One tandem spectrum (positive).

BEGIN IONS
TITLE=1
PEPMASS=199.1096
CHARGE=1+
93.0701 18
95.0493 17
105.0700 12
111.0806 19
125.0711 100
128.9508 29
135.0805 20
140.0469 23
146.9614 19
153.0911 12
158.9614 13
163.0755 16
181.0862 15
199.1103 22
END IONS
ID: Small ions: 105.0700 C8H9+, 93.0701 C7H9+. RT = 100 s

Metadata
Source: Homo sapiens
Instrument: Q Exactive
Sample metadata: extract: ethanol-water (9:1); method: C18 reverse phase, positive ESI, Q Exactive; material: feces; time: day 4
Accession: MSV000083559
